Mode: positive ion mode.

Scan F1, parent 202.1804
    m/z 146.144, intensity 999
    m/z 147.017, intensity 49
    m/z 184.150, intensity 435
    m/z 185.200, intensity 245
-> Ion formula probably C11H24NO2+. Some main peaks are unassigned, so the spectrum may be mixed. Eluted at 226 s.

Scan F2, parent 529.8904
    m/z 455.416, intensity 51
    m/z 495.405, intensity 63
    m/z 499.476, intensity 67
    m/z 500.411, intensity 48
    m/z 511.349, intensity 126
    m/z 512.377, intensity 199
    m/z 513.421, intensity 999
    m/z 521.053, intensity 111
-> Reads as inorganic or metal-containing ion. A better scan would help confirm this. Confidence 0.78. Eluted at 230 s.

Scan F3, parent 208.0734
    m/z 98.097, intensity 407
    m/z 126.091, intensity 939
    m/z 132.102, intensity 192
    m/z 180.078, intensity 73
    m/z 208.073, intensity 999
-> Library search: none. Tentative formulas, best first: C7H15NO4P+ (82% of fragment height). Small ions: 98.097 C6H12N+. Eluted at 237 s.

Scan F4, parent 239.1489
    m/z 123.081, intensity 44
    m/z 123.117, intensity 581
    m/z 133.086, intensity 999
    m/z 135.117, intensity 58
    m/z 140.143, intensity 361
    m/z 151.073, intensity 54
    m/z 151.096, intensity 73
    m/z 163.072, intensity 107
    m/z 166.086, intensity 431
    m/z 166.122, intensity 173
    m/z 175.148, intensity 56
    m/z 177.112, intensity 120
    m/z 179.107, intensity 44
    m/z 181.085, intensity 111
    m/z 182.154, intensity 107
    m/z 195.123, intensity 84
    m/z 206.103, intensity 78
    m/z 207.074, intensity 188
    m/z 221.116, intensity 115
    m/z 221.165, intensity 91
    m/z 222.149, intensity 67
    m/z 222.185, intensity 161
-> Likely pentaethylene glycol, OCCOCCOCCOCCOCCO (C10H22O6, [M+H]+). Eluted at 238 s.

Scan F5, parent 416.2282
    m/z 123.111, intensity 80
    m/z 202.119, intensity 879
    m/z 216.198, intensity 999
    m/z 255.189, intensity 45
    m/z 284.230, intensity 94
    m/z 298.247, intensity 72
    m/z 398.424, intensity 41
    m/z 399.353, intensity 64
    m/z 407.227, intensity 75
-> Composition C20H34NO8+; not identified further. A better scan would help confirm this. Eluted at 242 s.

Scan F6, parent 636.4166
    m/z 99.081, intensity 174, id C6H11O+
    m/z 103.039, intensity 54, id C4H7O3+
    m/z 117.054, intensity 135, id C5H9O3+
    m/z 131.070, intensity 60, id C6H11O3+
    m/z 133.086, intensity 999, id C6H13O3+
    m/z 143.107, intensity 144, id C8H15O2+
    m/z 177.112, intensity 179, id C8H17O4+
    m/z 187.132, intensity 105, id C10H19O3+
    m/z 231.160, intensity 44, id C12H23O4+
-> Ion formula probably C28H62NO14+. Confidence 0.64. Eluted at 243 s.
Ranked candidates for C28H58O14 [M+NH4]+: OCCOCCOCCOCCOCCOCCOCCCCOCCOCCOCCOCCOCCOCCO (in silico), p=0.08; OCCOCCOCCOCCOCCOCCCCOCCOCCOCCOCCOCCOCCOCCO (in silico), p=0.03; none of these, p=0.89

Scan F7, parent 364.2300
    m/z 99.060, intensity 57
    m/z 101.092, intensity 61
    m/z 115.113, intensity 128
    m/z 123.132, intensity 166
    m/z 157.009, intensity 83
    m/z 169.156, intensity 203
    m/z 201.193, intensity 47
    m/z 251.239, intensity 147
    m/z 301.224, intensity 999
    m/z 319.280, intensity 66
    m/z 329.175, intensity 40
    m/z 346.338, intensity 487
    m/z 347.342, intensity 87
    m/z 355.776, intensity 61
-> Ion formula probably C17H34NO7+. A better scan would help confirm this. Eluted at 255 s.

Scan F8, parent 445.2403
    m/z 123.042, intensity 84, id C5H8NaO2+
    m/z 137.057, intensity 111, id C6H10NaO2+
    m/z 138.065, intensity 24
    m/z 139.073, intensity 64, id C6H12NaO2+
    m/z 140.081, intensity 31
    m/z 151.073, intensity 26, id C7H12NaO2+
    m/z 179.104, intensity 20, id C9H16NaO2+
    m/z 181.084, intensity 318, id C8H14NaO3+
    m/z 183.063, intensity 155, id C7H12NaO4+
    m/z 193.120, intensity 23, id C10H18NaO2+
    m/z 195.099, intensity 418, id C9H16NaO3+
    m/z 197.078, intensity 40, id C8H14NaO4+
    m/z 235.131, intensity 18, id C12H20NaO3+
    m/z 237.110, intensity 21, id C11H18NaO4+
    m/z 237.146, intensity 90, id C12H22NaO3+
    m/z 239.125, intensity 171, id C11H20NaO4+
    m/z 253.141, intensity 438, id C12H22NaO4+ loss of C8H16O5
    m/z 255.120, intensity 67, id C11H20NaO5+ loss of C9H18O4
    m/z 295.152, intensity 19, id C14H24NaO5+ loss of C6H14O4
    m/z 297.167, intensity 48, id C14H26NaO5+ loss of C6H12O4
    m/z 311.183, intensity 123, id C15H28NaO5+ loss of C5H10O4
    m/z 313.162, intensity 274, id C14H26NaO6+ loss of C6H12O3
    m/z 359.029, intensity 18
    m/z 371.204, intensity 341
    m/z 445.241, intensity 999, id C20H38NaO9+ (precursor)
-> Ion formula probably C20H38NaO9+. Confidence 0.69. Eluted at 259 s.

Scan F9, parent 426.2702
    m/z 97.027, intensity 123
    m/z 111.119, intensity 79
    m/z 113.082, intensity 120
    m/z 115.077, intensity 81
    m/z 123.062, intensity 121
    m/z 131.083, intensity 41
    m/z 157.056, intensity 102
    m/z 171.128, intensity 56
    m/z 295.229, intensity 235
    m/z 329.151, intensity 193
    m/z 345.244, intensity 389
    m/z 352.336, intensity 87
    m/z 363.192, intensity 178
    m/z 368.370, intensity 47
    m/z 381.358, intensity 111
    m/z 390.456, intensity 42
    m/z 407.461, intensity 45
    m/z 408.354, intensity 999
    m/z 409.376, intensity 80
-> Ion formula probably C19H40NO9+. A better scan would help confirm this. Some main peaks are unassigned, so the spectrum may be mixed. Eluted at 267 s.

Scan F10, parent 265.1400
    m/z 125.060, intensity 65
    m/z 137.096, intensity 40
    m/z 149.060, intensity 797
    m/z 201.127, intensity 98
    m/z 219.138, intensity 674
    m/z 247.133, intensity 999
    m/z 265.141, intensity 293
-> Ion formula probably C10H21N2O6+. This spectrum alone may not be enough to confirm it. Eluted at 268 s.

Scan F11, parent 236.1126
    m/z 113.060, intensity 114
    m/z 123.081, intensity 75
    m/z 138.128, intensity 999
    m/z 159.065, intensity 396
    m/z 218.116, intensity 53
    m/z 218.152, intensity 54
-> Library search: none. Tentative formulas, best first: C9H18NO6+ (33% of fragment height). Eluted at 275 s.

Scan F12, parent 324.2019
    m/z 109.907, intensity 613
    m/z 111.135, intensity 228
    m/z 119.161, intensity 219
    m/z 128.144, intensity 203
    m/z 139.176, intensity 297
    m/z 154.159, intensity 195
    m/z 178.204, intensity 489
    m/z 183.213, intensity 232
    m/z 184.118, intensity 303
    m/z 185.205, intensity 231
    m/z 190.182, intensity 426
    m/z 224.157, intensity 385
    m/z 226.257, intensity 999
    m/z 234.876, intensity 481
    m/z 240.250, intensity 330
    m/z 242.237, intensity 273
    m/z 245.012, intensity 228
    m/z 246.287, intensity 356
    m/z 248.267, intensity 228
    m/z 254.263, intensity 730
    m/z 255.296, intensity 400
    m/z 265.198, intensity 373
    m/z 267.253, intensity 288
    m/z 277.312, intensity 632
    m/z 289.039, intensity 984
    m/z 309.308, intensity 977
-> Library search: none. No confident formula. Small ions: 154.159 C10H20N+, 128.144 C8H18N+. Eluted at 278 s.

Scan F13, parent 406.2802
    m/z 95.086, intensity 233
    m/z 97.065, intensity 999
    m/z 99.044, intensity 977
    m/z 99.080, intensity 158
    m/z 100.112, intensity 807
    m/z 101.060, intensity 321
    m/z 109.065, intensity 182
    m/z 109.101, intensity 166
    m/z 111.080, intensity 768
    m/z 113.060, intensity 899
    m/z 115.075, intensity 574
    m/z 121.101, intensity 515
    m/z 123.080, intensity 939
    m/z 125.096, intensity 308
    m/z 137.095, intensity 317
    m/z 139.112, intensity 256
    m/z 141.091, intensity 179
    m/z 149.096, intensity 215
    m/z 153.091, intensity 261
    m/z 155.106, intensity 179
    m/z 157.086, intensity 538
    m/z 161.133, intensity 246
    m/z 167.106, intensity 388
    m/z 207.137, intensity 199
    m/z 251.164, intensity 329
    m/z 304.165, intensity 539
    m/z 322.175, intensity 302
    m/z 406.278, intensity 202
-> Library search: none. Tentative formulas, best first: C20H40NO7+ (87% of fragment height). Small ions: 161.133 C12H17+, 121.101 C9H13+, 109.101 C8H13+, 100.112 C6H14N+, 95.086 C7H11+. Eluted at 284 s.

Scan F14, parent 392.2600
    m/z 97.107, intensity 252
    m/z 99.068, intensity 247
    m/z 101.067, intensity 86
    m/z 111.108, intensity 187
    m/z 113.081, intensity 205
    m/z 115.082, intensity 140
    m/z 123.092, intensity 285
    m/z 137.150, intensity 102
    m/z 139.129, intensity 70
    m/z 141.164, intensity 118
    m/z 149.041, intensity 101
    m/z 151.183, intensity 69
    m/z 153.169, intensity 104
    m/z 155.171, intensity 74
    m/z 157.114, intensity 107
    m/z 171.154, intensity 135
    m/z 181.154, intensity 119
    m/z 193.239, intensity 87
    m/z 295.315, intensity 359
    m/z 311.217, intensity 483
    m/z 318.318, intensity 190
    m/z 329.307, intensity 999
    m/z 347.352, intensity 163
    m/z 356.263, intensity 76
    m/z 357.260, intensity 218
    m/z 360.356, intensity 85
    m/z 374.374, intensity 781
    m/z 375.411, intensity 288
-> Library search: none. No confident formula. Small ions: 141.164 C10H21+, 123.092 C7H11N2+. Eluted at 295 s.

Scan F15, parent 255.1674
    m/z 100.076, intensity 10, id C5H10NO+ loss of C8H13NO2
    m/z 123.081, intensity 7, id C8H11O+ loss of C5H12N2O2
    m/z 123.117, intensity 135, id C9H15+ loss of C4H8N2O3
    m/z 138.128, intensity 74, id C9H16N+ loss of C4H7NO3
    m/z 140.143, intensity 7, id C9H18N+ loss of C4H5NO3
    m/z 156.138, intensity 18, id C9H18NO+ loss of C4H5NO2
    m/z 166.086, intensity 99, id C9H12NO2+ loss of C4H11NO
    m/z 195.138, intensity 32, id C12H19O2+ loss of CH4N2O
    m/z 222.149, intensity 34
    m/z 237.147, intensity 7
    m/z 255.170, intensity 999, id C13H23N2O3+ (precursor)
-> Likely formula C13H22N2O3 ([M+H]+, ion C13H23N2O3+). Confidence 0.73. Eluted at 307 s.
Ranked candidates for C13H22N2O3 [M+H]+: CC1(C)CC(N2C(=O)CCC2=O)CC(C)(C)N1O, p=0.09; CC1(C)CC(NC(=O)C=CC=O)CC(C)(C)N1O, p=0.09; none of these, p=0.82

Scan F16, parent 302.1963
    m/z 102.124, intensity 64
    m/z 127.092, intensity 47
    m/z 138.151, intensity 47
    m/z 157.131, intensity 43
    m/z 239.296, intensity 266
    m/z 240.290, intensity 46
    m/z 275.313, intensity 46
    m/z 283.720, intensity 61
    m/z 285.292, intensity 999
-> Ion formula probably C15H28NO5+. A better scan would help confirm this. Some main peaks are unassigned, so the spectrum may be mixed. Eluted at 324 s.

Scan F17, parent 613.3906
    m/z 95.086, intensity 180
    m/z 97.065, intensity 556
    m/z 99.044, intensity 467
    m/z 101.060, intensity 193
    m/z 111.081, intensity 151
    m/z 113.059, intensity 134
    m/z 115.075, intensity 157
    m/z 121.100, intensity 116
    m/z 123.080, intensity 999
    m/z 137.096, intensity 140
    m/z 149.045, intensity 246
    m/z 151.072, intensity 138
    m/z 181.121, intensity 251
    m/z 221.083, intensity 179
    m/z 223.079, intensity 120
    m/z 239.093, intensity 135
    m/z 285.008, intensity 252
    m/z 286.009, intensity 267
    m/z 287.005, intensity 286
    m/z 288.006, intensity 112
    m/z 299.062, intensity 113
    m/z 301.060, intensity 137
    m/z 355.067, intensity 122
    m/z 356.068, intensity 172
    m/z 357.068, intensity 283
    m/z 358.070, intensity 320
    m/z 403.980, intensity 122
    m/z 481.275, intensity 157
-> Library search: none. No confident formula. Small ions: 95.086 C7H11+. Eluted at 328 s.

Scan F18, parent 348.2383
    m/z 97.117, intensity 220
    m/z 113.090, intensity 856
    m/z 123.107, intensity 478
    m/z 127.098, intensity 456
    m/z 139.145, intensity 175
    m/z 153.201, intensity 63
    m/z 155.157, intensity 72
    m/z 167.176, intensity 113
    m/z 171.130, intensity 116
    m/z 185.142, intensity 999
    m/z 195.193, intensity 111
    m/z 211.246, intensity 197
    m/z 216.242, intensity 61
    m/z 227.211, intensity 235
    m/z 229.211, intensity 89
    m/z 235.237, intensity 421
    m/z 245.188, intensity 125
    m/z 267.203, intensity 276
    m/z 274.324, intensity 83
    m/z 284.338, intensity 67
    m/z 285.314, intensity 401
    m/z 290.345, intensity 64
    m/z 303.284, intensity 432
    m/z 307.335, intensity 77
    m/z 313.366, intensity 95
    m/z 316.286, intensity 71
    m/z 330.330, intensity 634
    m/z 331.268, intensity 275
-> Ion formula probably C17H34NO6+. A better scan would help confirm this. Some main peaks are unassigned, so the spectrum may be mixed. Eluted at 330 s.

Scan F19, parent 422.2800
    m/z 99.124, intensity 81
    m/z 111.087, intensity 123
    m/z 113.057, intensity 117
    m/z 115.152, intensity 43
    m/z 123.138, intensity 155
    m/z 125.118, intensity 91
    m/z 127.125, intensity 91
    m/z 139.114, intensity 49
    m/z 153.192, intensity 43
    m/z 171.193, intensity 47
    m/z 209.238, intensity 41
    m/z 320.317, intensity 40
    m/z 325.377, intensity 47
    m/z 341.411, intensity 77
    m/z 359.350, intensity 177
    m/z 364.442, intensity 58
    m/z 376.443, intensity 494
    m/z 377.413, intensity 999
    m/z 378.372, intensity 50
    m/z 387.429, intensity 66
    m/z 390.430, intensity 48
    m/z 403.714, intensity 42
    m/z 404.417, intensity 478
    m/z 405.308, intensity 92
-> Ion formula probably C26H36N3O2+. A better scan would help confirm this. Some main peaks are unassigned, so the spectrum may be mixed. Eluted at 331 s.

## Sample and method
Source: Homo sapiens
Mass spectrometer: LTQ Orbitrap Velos
Preparation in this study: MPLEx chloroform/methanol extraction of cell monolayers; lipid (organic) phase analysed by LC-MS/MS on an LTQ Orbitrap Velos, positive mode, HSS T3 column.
Treatment: icMERS-CoV infection
Material: primary human airway epithelial cells
Time: 48 h
Method: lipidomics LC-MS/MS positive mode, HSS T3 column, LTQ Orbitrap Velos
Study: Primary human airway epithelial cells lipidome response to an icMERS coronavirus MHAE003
